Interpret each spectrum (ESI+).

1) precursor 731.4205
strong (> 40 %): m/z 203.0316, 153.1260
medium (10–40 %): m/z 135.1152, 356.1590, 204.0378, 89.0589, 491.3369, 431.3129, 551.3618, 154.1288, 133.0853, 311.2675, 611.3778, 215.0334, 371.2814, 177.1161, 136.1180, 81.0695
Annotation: Small ions: 89.0589 C4H9O2+, 81.0695 C6H9+. Retention 6.7 min.

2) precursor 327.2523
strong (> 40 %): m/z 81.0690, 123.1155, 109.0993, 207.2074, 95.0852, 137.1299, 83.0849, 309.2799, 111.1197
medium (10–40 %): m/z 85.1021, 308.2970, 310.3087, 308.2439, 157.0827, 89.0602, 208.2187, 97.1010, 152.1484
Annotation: Best ion formula, uncertain: C19H35O4+. Retention 6.9 min.

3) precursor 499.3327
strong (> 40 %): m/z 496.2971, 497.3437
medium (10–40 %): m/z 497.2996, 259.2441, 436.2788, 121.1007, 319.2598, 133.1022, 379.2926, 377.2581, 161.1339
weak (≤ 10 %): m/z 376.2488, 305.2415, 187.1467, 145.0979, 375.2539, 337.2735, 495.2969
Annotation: Small ions: 121.1007 C9H13+. Retention 6.7 min.

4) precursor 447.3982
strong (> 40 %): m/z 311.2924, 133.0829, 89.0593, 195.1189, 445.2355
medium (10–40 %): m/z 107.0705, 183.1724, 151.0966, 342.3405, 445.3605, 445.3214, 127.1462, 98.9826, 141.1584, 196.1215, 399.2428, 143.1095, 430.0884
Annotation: Small ions: 107.0705 C4H11O3+, 89.0593 C4H9O2+. Retention 8.6 min.

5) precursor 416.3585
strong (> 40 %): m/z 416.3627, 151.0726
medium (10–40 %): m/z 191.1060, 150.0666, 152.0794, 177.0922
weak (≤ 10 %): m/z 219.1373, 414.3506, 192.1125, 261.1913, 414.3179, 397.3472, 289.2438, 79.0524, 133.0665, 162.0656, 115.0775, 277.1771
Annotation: No annotation. Retention 9.5 min.

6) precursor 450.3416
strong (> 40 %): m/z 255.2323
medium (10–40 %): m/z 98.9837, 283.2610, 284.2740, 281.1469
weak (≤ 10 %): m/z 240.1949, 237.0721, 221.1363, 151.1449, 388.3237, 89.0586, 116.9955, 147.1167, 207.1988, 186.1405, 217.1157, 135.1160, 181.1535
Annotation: Small ions: 147.1167 C11H15+, 135.1160 C10H15+, 89.0586 C4H9O2+. Formula candidates: C23H48NO7+ (score 0.32, explains 52%). Retention 7.5 min.

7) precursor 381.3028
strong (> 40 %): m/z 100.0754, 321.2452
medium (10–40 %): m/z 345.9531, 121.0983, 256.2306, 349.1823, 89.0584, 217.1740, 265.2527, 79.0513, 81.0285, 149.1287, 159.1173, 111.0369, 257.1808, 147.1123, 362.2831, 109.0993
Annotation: Small ions: 159.1173 C12H15+, 147.1123 C6H15N2O2+. Retention 7.1 min.

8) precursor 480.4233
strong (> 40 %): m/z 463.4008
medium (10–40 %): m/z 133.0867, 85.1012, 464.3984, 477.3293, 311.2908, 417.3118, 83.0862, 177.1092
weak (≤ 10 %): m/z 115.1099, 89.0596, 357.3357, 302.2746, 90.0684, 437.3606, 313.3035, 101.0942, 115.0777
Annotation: Best ion formula, uncertain: C26H58NO6+. This scan alone may not settle the call. Retention 7.9 min.
Structure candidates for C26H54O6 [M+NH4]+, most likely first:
  2-[2-[2-[2-(2-hexadecoxyethoxy)ethoxy]ethoxy]ethoxy]ethanol, CCCCCCCCCCCCCCCCOCCOCCOCCOCCOCCO (10%)
  CCCCCCCCCCCCOCCOCCOCCOCCOCCOCCCC (7%)
  CCCCCCCCCCOCCOCCOCCOCCOCCOCCCCCC (6%)
  other (77%)
Peaks:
  83.0862: C6H11+
  85.1012: C6H13+
  463.4008: C26H55O6+ loss of NH3

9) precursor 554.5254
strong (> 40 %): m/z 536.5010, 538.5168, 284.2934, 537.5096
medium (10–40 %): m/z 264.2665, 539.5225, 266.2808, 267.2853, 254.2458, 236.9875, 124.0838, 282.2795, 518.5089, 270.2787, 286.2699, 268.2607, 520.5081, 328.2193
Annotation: No confident match or formula. Retention 9.4 min.

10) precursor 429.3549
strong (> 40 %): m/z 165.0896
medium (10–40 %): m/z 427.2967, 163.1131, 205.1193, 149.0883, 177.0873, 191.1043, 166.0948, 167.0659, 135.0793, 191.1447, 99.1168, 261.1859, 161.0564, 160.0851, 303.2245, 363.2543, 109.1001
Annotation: Small ions: 109.1001 C8H13+, 99.1168 C7H15+. Retention 9.4 min.

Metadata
Organism or sample type: Homo sapiens
MS platform: maXis
Preparation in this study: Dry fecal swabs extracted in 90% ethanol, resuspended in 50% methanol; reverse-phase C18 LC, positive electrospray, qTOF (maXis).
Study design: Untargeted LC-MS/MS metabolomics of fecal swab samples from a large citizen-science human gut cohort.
Sample: clinical group: healthy; extract: 90% ethanol, resuspended in 50% methanol; material: feces
Dataset: AmericanGut3K dataset
MassIVE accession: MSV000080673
